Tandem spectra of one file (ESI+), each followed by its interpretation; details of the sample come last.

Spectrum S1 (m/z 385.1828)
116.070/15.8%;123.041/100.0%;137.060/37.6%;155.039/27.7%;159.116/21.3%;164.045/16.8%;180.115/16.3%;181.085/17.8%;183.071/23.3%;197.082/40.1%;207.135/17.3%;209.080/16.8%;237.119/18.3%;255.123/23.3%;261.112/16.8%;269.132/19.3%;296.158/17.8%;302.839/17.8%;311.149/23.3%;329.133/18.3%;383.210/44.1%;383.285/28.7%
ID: Small ions: 164.045 C7H6N3O2+, 137.060 C8H9O2+, 116.070 C5H10NO2+. No confident formula. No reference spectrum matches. RT 780 s.

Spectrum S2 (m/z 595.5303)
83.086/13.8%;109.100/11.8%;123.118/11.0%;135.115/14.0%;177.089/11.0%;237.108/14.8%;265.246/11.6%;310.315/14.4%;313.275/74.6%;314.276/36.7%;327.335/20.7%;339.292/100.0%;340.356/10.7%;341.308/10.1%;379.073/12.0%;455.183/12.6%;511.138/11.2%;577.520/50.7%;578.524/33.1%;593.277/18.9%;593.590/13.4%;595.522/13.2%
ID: The ion is C37H71O5+. RT 780 s.

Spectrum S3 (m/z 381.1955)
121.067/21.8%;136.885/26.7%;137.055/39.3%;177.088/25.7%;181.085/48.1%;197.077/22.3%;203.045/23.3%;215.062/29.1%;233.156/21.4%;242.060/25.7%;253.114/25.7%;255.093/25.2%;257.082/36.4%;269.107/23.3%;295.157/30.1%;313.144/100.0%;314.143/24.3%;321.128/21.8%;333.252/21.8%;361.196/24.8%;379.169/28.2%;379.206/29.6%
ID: No confident formula. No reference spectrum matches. RT 781 s.

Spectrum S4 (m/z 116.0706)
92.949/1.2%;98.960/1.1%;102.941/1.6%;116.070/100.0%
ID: Ion formula probably C5H10NO2+. RT 783 s.

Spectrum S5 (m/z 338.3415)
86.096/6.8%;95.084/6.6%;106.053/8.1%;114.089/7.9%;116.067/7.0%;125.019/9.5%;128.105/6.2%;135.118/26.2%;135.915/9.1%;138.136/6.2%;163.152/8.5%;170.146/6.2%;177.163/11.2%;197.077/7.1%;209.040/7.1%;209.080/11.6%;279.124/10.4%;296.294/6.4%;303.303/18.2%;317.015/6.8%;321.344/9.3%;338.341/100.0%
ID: Ion formula probably C22H44NO+. RT 783 s.

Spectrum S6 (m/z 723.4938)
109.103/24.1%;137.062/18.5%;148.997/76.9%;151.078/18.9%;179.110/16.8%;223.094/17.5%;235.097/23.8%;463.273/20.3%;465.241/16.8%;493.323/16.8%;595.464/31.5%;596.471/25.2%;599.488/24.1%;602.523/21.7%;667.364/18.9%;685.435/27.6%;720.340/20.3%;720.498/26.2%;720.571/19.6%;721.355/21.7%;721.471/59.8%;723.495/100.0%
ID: Tentatively the lipid PA 36:2 (C39H73O8P, [M+Na]+). RT 785 s.

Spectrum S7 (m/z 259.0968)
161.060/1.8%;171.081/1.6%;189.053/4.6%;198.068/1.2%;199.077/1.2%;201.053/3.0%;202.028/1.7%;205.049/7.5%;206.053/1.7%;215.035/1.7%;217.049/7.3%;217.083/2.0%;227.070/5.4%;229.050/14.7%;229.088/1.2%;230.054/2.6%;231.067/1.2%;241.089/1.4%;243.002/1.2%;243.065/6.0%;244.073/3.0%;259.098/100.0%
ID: Likely formula C15H14O4 ([M+H]+, ion C15H15O4+). RT 790 s.
Peak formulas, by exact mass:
  161.060 C10H9O2+ (loss of C5H6O2)
  205.049 C11H9O4+ (loss of C4H6)
  217.049 C12H9O4+ (loss of C3H6)
  227.070 C14H11O3+ (loss of CH4O)
  229.050 C13H9O4+ (loss of C2H6)
  243.065 C14H11O4+ (loss of CH4)
  244.073 C14H12O4+•
  259.098 precursor
Candidates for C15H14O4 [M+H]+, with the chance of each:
  Xanthoxyletin, COc1c2c(cc3oc(=O)ccc13)OC(C)(C)C=C2, p=0.24
  5-Methoxyseselin, COc1cc2c(c3oc(=O)ccc13)C=CC(C)(C)O2, p=0.07
  other, p=0.69

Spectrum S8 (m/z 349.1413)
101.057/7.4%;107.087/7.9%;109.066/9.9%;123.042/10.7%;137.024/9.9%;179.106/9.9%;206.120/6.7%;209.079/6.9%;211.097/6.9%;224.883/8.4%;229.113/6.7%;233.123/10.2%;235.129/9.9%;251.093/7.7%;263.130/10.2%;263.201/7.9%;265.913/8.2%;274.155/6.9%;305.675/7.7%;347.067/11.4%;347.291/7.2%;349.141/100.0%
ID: Ion formula probably C20H22NaO4+. A better scan would help confirm this. RT 790 s.

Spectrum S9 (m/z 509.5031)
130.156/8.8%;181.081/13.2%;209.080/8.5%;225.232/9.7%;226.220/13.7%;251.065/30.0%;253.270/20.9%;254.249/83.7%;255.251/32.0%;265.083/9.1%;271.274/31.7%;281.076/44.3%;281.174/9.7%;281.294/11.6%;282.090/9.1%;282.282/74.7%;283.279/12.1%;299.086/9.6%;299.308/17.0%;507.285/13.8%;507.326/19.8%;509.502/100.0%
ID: Ion formula probably C32H65N2O2+. A better scan would help confirm this. RT 792 s.

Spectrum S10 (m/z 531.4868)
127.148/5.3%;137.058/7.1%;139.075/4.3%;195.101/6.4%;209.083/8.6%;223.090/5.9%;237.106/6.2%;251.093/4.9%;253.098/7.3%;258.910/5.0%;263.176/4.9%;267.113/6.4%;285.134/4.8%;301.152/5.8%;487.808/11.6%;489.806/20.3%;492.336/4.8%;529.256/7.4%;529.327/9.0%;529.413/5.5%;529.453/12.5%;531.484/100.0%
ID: Ion formula probably C32H64N2NaO2+. This ion alone may not settle the call. RT 794 s.

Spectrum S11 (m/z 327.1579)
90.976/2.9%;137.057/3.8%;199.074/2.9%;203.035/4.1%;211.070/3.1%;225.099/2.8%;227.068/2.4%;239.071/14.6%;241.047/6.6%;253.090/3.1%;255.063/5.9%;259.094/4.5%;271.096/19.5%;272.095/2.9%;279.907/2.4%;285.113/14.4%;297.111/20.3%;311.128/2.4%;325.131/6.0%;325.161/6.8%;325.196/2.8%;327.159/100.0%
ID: Ion formula probably C20H23O4+. A better scan would help confirm this. RT 794 s.
Peak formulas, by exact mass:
  199.074 C13H11O2+ (loss of C7H12O2)
  239.071 C15H11O3+ (loss of C5H12O)
  271.096 C16H15O4+ (loss of C4H8)
  285.113 C17H17O4+ (loss of C3H6)
  297.111 C18H17O4+ (loss of C2H6)
  311.128 C19H19O4+ (loss of CH4)
  327.159 precursor
Candidates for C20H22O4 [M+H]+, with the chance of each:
  Dentatin, C=CC(C)(C)c1c2c(c(OC)c3ccc(=O)oc13)C=CC(C)(C)O2, p=0.23
  C=CCc1ccc(-c2ccc(CC=C)c(OC)c2O)c(O)c1OC, p=0.05
  C=CCc1cc(O)c(O)c(-c2cc(CC=C)cc(OC)c2OC)c1, p=0.03
  other, p=0.69

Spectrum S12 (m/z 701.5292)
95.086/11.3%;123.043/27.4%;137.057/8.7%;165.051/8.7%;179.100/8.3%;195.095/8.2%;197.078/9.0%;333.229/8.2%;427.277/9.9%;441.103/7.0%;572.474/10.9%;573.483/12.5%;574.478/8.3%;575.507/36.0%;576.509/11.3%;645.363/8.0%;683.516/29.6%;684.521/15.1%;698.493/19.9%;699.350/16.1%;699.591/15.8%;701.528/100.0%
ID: Small ions: 95.086 C7H11+. No confident formula. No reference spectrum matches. RT 794 s.

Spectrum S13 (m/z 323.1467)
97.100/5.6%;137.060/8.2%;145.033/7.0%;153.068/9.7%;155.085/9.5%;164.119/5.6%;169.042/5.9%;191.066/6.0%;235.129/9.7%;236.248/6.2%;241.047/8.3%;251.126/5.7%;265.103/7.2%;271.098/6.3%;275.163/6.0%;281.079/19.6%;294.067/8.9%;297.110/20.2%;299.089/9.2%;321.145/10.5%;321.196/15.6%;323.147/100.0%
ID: Ion formula probably C15H24NaO6+. The call may need more than this one scan. RT 796 s.

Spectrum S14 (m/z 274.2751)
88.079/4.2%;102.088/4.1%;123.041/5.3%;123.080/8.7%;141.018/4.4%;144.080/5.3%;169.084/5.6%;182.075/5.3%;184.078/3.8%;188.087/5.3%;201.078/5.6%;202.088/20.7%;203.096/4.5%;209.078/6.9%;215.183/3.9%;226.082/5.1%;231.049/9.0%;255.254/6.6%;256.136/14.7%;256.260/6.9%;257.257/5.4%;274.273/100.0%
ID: Ion formula probably C16H36NO2+. A better scan would help confirm this. RT 799 s.

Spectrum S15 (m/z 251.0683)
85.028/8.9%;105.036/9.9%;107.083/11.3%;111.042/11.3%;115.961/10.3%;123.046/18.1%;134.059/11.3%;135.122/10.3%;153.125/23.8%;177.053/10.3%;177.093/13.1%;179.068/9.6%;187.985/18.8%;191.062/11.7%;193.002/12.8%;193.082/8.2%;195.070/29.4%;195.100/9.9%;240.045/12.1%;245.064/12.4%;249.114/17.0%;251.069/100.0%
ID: The ion is C14H12NaO3+. This ion alone may not settle the call. RT 800 s.

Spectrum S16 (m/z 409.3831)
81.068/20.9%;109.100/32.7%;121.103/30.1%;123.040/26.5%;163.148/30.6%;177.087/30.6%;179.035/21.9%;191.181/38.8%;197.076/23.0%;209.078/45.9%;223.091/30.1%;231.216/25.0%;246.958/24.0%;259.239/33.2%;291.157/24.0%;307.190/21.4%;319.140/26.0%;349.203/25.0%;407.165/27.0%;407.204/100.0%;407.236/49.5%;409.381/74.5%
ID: Ion formula probably C30H49+. A better scan would help confirm this. Much of the strong signal is not assigned to this ion. RT 800 s.

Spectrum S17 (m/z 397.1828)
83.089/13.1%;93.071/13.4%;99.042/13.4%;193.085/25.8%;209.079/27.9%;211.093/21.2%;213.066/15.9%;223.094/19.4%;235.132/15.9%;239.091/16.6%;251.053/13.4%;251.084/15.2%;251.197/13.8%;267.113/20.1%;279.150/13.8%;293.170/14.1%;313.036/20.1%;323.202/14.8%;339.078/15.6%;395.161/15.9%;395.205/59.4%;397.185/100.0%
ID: Ion formula probably C18H30NaO8+. A better scan would help confirm this. RT 802 s.

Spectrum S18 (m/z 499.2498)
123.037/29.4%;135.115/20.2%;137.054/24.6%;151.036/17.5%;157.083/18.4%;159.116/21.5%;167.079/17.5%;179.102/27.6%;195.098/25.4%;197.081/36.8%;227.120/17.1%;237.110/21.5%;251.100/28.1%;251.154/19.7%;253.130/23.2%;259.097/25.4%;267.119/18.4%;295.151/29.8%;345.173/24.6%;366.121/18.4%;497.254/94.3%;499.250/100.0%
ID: Small ions: 159.116 C12H15+. No confident formula. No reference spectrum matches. RT 803 s.

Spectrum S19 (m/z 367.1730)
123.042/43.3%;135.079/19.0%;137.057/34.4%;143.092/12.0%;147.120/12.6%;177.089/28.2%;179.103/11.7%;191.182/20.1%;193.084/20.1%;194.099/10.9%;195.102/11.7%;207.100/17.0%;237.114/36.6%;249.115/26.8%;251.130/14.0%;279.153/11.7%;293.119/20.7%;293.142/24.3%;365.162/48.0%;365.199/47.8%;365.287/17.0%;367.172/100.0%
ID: Ion formula probably C17H28NaO7+. The call may need more than this one scan. RT 809 s.

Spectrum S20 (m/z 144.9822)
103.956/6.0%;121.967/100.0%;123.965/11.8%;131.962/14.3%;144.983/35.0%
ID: Likely inorganic or metal-containing ion. RT 811 s.

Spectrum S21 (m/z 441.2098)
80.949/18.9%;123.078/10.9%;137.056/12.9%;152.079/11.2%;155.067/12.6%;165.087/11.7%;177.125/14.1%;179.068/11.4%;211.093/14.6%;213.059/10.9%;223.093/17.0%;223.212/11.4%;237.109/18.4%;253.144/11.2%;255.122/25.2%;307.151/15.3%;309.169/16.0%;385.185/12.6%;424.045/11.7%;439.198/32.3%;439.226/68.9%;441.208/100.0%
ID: No confident formula. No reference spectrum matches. RT 811 s.

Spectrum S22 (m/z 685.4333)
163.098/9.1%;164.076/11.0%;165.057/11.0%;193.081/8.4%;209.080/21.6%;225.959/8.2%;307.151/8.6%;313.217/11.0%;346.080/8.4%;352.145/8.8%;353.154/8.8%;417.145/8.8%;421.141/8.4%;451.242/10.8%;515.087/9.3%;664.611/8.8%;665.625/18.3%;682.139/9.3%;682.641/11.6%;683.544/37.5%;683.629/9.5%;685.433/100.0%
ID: Small ions: 163.098 C8H11N4+. No confident formula. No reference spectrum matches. RT 817 s.

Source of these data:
Organism or sample type: Citrus sinensis
Instrument: maXis 4G
Preparation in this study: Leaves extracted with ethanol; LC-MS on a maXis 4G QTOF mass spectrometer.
Method: maXis 4G LC-MS
Extract: ethanol
Material: leaf
Title: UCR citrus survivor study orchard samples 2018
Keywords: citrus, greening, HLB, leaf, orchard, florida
